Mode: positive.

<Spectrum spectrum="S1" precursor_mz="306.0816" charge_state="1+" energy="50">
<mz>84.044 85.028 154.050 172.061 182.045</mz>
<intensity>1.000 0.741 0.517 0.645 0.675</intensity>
<annotation>"C4H6NO+" "C4H5O2+" "C7H8NO3+ (C4H8O6 lost)" "C7H10NO4+ (C4H6O5 lost)" "C8H8NO4+ (C3H8O5 lost)"</annotation>
</Spectrum>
Best ion formula, uncertain: C11H16NO9+. Observed at 792 s.

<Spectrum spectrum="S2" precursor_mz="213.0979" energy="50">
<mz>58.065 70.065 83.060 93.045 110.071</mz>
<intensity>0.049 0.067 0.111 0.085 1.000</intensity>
<annotation>"C3H8N+ (C5H5N3O3 lost)" "C4H8N+ (C4H5N3O3 lost)" "C4H7N2+ (C4H6N2O3 lost)" "C5H5N2+ (C3H8N2O3 lost)" "C5H8N3+ (C3H5NO3 lost)"</annotation>
</Spectrum>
[M+H]+ of C8H12N4O3; a weak lead is Histidylglycine, NC(Cc1c[nH]cn1)C(=O)NCC(=O)O or something close to it. Class: Carboxylic acids and derivatives. Observed at 792 s.
Chance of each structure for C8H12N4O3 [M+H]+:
  Histidylglycine, NC(Cc1c[nH]cn1)C(=O)NCC(=O)O 69%
  not listed 31%

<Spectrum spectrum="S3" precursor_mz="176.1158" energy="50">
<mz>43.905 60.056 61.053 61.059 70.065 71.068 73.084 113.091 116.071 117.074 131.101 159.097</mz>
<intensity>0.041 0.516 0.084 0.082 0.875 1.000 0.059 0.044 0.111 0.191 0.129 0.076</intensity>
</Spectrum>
Low-mass fragments fit 116.071 C5H10NO2+, 70.065 C4H8N+. Commonly read as 70.065 (proline immonium), though other structures fit. The spectrum may be mixed. Observed at 792 s.

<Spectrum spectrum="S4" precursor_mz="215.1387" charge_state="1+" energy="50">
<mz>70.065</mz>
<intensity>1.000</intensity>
<annotation>"C4H8N+ (C6H11NO3 lost)"</annotation>
</Spectrum>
Likely H-Pro-Val-OH, CC(C)C(NC(=O)C1CCCN1)C(=O)O or a close isomer (C10H18N2O3, [M+H]+). Class: Carboxylic acids and derivatives. Observed at 793 s.
Chance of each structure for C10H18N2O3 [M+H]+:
  H-Pro-Val-OH, CC(C)C(NC(=O)C1CCCN1)C(=O)O 77%
  not listed 23%

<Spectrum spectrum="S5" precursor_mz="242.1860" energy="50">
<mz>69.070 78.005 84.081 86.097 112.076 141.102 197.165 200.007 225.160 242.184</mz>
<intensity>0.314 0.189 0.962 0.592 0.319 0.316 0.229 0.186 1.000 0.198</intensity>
<annotation>"C5H9+ (C7H15N3O2 lost)" "" "C5H10N+ (C7H14N2O2 lost)" "C5H12N+ (C7H12N2O2 lost)" "C6H10NO+ (C6H14N2O lost)" "C7H13N2O+ (C5H11NO lost)" "C11H21N2O+ (CH3NO lost)" "" "" "C12H24N3O2+ precursor"</annotation>
</Spectrum>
C12H24N3O2+; most likely C12H23N3O2 as [M+H]+. No structure assigned. Observed at 793 s.
Chance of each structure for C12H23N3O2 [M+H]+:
  3-(4-aminobutyl)-6-(2-methylpropyl)piperazine-2,5-dione, CC(C)CC1NC(=O)C(CCCCN)NC1=O 34%
  3-(4-aminobutyl)-6-[(2S)-butan-2-yl]piperazine-2,5-dione, CCC(C)C1NC(=O)C(CCCCN)NC1=O (in silico) 12%
  not listed 54%

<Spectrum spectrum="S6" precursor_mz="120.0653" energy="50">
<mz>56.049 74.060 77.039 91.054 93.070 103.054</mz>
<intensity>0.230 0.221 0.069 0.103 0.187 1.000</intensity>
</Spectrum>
Ion formula C4H10NO3+; adduct and structure open. Observed at 793 s.

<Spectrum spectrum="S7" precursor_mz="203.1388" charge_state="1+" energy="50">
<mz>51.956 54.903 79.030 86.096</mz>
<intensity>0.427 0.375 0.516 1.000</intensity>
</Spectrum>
Best ion formula, uncertain: C9H19N2O3+. Observed at 794 s.

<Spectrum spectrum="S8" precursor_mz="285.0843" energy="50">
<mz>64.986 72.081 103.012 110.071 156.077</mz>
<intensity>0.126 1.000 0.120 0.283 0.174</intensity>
<annotation>"HO4+" "C4H10N+" "" "" ""</annotation>
</Spectrum>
C8H18N2O7P+; most likely C8H17N2O7P as [M+H]+. No structure assigned. Class: Carboxylic acids and derivatives. This scan alone may not settle the call. Observed at 795 s.
Chance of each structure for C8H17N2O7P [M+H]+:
  CC(C)C(N)C(=O)NC(COP(=O)(O)O)C(=O)O (in silico) 19%
  not listed 81%

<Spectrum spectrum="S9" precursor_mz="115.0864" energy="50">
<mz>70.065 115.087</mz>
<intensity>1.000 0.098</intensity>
<annotation>"C4H8N+ (CH3NO lost)" "C5H11N2O+ precursor"</annotation>
</Spectrum>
Ion formula C5H11N2O+; adduct and structure open. Class: Carboxylic acids and derivatives. This scan alone may not settle the call. Observed at 795 s.
Chance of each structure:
  Ornithine, NCCCC(N)C(=O)O as [M+H-H2O]+ 30%
  prolinamide, NC(=O)C1CCCN1 as [M+H]+ 6%
  3-aminopiperidin-2-one, NC1CCCNC1=O as [M+H]+ 3%
  not listed 61%

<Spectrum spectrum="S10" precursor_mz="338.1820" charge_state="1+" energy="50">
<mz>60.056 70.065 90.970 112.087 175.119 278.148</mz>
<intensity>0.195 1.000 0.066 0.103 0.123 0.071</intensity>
<annotation>"" "C4H8N+" "" "C5H10N3+" "C6H15N4O2+ (C9H9NO2 lost)" ""</annotation>
</Spectrum>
[M+H]+ of C15H23N5O4; a weak lead is Arginyltyrosine, N=C(N)NCCCC(N)C(=O)NC(Cc1ccc(O)cc1)C(=O)O or something close to it. Class: Carboxylic acids and derivatives. Observed at 796 s.
Chance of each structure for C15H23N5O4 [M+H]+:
  Arginyltyrosine, N=C(N)NCCCC(N)C(=O)NC(Cc1ccc(O)cc1)C(=O)O 17%
  Kyotorphin, N=C(N)NCCCC(NC(=O)C(N)Cc1ccc(O)cc1)C(=O)O 10%
  not listed 73%

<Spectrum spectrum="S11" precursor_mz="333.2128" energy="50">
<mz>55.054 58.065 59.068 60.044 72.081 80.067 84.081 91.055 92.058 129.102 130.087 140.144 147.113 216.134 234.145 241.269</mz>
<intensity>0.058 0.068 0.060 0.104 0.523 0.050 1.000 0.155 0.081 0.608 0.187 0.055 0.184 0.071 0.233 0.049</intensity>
<annotation>"C4H7+" "C3H8N+" "" "C2H6NO+" "C4H10N+" "" "C5H10N+" "C7H7+" "" "C6H13N2O+" "C6H12NO2+" "" "C6H15N2O2+ (C8H14N2O3 lost)" "C9H18N3O3+ (C5H11NO2 lost)" "C9H20N3O4+ (C5H9NO lost)" ""</annotation>
</Spectrum>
[M+H]+ of C14H28N4O5; a weak lead is valylseryllysine, CC(C)C(N)C(=O)NC(CO)C(=O)NC(CCCCN)C(=O)O or something close to it. Class: Polypeptides. Observed at 796 s.
Chance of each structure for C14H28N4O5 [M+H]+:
  valylseryllysine, CC(C)C(N)C(=O)NC(CO)C(=O)NC(CCCCN)C(=O)O 59%
  not listed 41%

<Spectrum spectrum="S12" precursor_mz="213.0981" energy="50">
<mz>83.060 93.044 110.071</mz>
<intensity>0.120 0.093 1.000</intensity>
<annotation>"C4H7N2+ (C4H6N2O3 lost)" "C5H5N2+ (C3H8N2O3 lost)" "C5H8N3+ (C3H5NO3 lost)"</annotation>
</Spectrum>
Likely Histidylglycine, NC(Cc1c[nH]cn1)C(=O)NCC(=O)O or a close isomer (C8H12N4O3, [M+H]+). Class: Carboxylic acids and derivatives. Observed at 796 s.
Chance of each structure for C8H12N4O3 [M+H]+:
  Histidylglycine, NC(Cc1c[nH]cn1)C(=O)NCC(=O)O 71%
  not listed 29%

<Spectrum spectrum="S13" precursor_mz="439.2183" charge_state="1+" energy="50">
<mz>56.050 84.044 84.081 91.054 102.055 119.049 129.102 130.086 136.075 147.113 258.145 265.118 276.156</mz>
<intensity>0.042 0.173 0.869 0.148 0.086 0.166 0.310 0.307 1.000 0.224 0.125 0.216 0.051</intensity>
<annotation>"C3H6N+" "C4H6NO+" "C5H10N+" "C7H7+" "C4H8NO2+" "C8H7O+" "C6H13N2O+" "C6H12NO2+" "C8H10NO+" "C6H15N2O2+" "C11H20N3O4+ (C9H11NO3 lost)" "C13H17N2O4+ (C7H14N2O3 lost)" ""</annotation>
</Spectrum>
Likely Tyr-Glu-Lys, NCCCCC(NC(=O)C(CCC(=O)O)NC(=O)C(N)Cc1ccc(O)cc1)C(=O)O or a close isomer (C20H30N4O7, [M+H]+). Class: Polypeptides. Observed at 796 s.
Chance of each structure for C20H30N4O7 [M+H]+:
  Tyr-Glu-Lys, NCCCCC(NC(=O)C(CCC(=O)O)NC(=O)C(N)Cc1ccc(O)cc1)C(=O)O 71%
  not listed 29%

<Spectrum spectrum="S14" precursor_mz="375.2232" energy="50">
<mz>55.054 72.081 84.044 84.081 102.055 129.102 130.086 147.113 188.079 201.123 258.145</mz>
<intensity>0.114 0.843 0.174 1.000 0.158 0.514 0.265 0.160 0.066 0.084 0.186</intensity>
<annotation>"C4H7+" "C4H10N+" "C4H6NO+" "C5H10N+" "C4H8NO2+" "C6H13N2O+" "C6H12NO2+" "C6H15N2O2+" "" "C9H17N2O3+ (C7H14N2O3 lost)" "C11H20N3O4+ (C5H11NO2 lost)"</annotation>
</Spectrum>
[M+H]+ of C16H30N4O6; a weak lead is glutamylvalyllysine, CC(C)C(NC(=O)C(N)CCC(=O)O)C(=O)NC(CCCCN)C(=O)O or something close to it. Class: Polypeptides. Observed at 796 s.
Chance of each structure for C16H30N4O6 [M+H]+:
  glutamylvalyllysine, CC(C)C(NC(=O)C(N)CCC(=O)O)C(=O)NC(CCCCN)C(=O)O 34%
  not listed 66%

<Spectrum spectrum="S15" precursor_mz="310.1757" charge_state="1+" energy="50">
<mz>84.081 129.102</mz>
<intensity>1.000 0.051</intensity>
<annotation>"C5H10N+" "C6H13N2O+ (C9H11NO3 lost)"</annotation>
</Spectrum>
[M+H]+ of C15H23N3O4; a weak lead is H-Lys-Tyr-OH, NCCCCC(N)C(=O)NC(Cc1ccc(O)cc1)C(=O)O or something close to it. Class: Carboxylic acids and derivatives. Observed at 797 s.
Chance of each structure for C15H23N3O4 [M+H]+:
  H-Lys-Tyr-OH, NCCCCC(N)C(=O)NC(Cc1ccc(O)cc1)C(=O)O 47%
  tyrosyllysine, NCCCCC(NC(=O)C(N)Cc1ccc(O)cc1)C(=O)O 7%
  not listed 46%

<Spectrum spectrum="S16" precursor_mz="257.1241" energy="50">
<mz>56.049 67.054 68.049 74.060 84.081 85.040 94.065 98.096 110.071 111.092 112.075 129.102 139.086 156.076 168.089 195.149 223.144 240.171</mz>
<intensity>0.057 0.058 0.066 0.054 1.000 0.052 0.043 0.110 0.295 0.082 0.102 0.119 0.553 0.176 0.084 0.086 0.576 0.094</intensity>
<annotation>"C3H6N+" "C5H7+ (C5H10N4O4 lost)" "C4H6N+ (C6H11N3O4 lost)" "C3H8NO+ (C7H9N3O3 lost)" "C5H10N+ (C5H7N3O4 lost)" "C3H5N2O+ (C7H12N2O3 lost)" "C6H8N+ (C4H9N3O4 lost)" "C6H12N+ (C4H5N3O4 lost)" "C5H8N3+ (C5H9NO4 lost)" "C6H11N2+ (C4H6N2O4 lost)" "C6H10NO+ (C4H7N3O3 lost)" "C6H13N2O+ (C4H4N2O3 lost)" "C7H11N2O+ (C3H6N2O3 lost)" "C6H10N3O2+ (C4H7NO2 lost)" "" "" "" ""</annotation>
</Spectrum>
C10H17N4O4+; most likely C10H16N4O4 as [M+H]+. No structure assigned. Class: Carboxylic acids and derivatives. This scan alone may not settle the call. The spectrum may be mixed. Observed at 797 s.
Chance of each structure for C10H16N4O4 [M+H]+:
  Thr-His, CC(O)C(N)C(=O)NC(Cc1cnc[nH]1)C(=O)O 21%
  not listed 79%

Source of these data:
Source: Escherichia coli
Acquired on: Thermo Orbitrap Exploris 240
Strain: clinical isolate
Material: culture supernatant
Dose: 4x MIC
Time: 4 h
Project: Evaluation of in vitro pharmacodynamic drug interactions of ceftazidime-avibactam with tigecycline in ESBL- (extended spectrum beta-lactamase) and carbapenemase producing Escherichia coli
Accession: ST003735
